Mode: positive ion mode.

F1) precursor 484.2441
strong (>30%): 180.1022 [C10H14NO2+] 194.0817 [C10H12NO3+] 359.1604 [C19H23N2O5+]
medium (5-30%): 81.0337 [C5H5O+] 81.0700 [C6H9+] 89.0597 95.0492 [C6H7O+] 95.0856 [C7H11+] 99.0442 [C5H7O2+] 107.0857 [C8H11+] 109.0649 [C7H9O+] 109.1012 [C8H13+] 123.1169 [C9H15+] 130.0654 [C9H8N+] 133.0652 [C9H9O+] 148.0759 [C9H10NO+] 149.0965 [C10H13O+] 152.0709 [C8H10NO2+] 166.0866 [C9H12NO2+] 168.1021 [C9H14NO2+] 293.1862 [C16H25N2O3+] 303.1700 [C17H23N2O3+] 305.1864 [C17H25N2O3+] 331.1649 [C18H23N2O4+] 359.1963 [C20H27N2O4+] 360.1632
weak (<5%): 159.1170 [C12H15+] 275.1764 [C16H23N2O2+]
ID: Ion C26H34N3O6+, likely [M+H]+ of C26H33N3O6; structure open. (p = 0.80). It comes off at 223 s.

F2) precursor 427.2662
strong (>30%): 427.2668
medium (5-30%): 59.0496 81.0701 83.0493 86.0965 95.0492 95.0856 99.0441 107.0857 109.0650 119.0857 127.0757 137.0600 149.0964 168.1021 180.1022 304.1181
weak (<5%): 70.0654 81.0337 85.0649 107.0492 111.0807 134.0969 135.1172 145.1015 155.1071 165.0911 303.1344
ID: By mass alone: 155.1071 C9H15O2+, 149.0964 C10H13O+, 145.1015 C11H13+, 137.0600 C8H9O2+, 135.1172 C10H15+, 134.0969 C9H12N+, 127.0757 C7H11O2+, 119.0857 C9H11+, 111.0807 C7H11O+, 109.0650 C7H9O+, 107.0857 C8H11+, 107.0492 C7H7O+, 99.0441 C5H7O2+, 95.0856 C7H11+, 95.0492 C6H7O+, 86.0965 C5H12N+, 85.0649 C5H9O+, 83.0493 C5H7O+, 81.0701 C6H9+, 81.0337 C5H5O+, 70.0654 C4H8N+, 59.0496 C3H7O+. Commonly read as 86.0965 (leucine or isoleucine immonium), 70.0654 (proline immonium), though other structures fit. It comes off at 223 s.

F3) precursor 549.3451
strong (>30%): 299.1756 [C18H23N2O2+] 300.1832 [C18H24N2O2+•]
medium (5-30%): 301.1871 425.2670 549.3449 [precursor]
weak (<5%): 227.1546 424.2596
ID: Best ion formula, uncertain: C32H45N4O4+. Likely class: Tetrapyrroles and derivatives. A better scan would help confirm this. (p = 0.85). It comes off at 224 s.

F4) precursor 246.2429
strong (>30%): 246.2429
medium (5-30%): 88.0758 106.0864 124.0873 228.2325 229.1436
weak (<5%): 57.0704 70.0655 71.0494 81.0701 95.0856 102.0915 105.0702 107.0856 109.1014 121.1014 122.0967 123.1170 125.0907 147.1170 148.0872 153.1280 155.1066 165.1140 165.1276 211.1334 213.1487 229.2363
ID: The ion is C14H32NO2+. It comes off at 225 s.

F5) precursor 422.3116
strong (>30%): 67.0546 [C5H7+] 81.0701 [C6H9+] 99.0805 [C6H11O+] 123.1171 [C9H15+] 125.0964 [C8H13O+] 159.1169 [C12H15+] 173.1175 [C9H17O3+] 177.1277 [C12H17O+] 189.1126 [C9H17O4+] 195.1385 [C12H19O2+] 277.2164 [C18H29O2+]
medium (5-30%): 71.0858 [C5H11+] 93.0700 [C7H9+] 95.0856 [C7H11+] 97.1013 [C7H13+] 103.0391 [C4H7O3+] 109.1014 [C8H13+] 135.1172 [C10H15+] 149.1327 [C11H17+] 151.1120 [C10H15O+] 155.1068 [C9H15O2+] 161.1326 [C12H17+] 171.1017 [C9H15O3+] 179.1433 [C12H19O+] 215.1643 [C12H23O3+] 269.1749 278.2197 295.2270 [C18H31O3+]
ID: Likely the lipid MG 18:1;O3 (C21H40O7, [M+NH4]+). (p = 0.84). It comes off at 226 s.

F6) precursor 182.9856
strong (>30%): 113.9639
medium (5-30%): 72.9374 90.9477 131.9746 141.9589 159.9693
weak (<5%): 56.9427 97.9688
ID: Reads as inorganic or metal-containing ion. (p = 0.80). It comes off at 227 s.

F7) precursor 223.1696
strong (>30%): 125.0964 [C8H13O+] 134.0967 143.1069 [C8H15O2+]
medium (5-30%): 71.0494 [C4H7O+] 85.0649 [C5H9O+] 97.1013 [C7H13+] 107.0856 [C8H11+] 108.0809 113.9639 141.9589 146.0967 188.1438 206.1543
weak (<5%): 81.0701 83.0857 93.0700 [C7H9+] 122.0967 135.1001 144.1103
ID: Ion C14H23O2+, likely [M+H]+ of C14H22O2; structure open. (p = 0.76). It comes off at 227 s.

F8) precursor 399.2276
strong (>30%): 107.0493 [C7H7O+] 168.1021 [C9H14NO2+] 293.1862 [C16H25N2O3+]
medium (5-30%): 83.0856 [C6H11+] 99.0442 [C5H7O2+] 108.0809 [C7H10N+] 150.0916 [C9H12NO+] 169.1056 180.1024 [C10H14NO2+] 274.1441 [C16H20NO3+] 275.1754 [C16H23N2O2+]
weak (<5%): 55.0547 81.0336 [C5H5O+] 81.0700 86.0965 95.0493 95.0856 97.1012 [C7H13+] 101.0598 125.0964 [C8H13O+] 126.0916 294.1894
ID: Ion C23H31N2O4+, likely [M+H]+ of C23H30N2O4; structure open. (p = 0.83). It comes off at 228 s.

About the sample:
Organism: Homo sapiens
Instrument: Q Exactive
Study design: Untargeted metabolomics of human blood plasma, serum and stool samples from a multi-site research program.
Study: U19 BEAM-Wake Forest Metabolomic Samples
Keywords: Serum, Plasma, Fecal
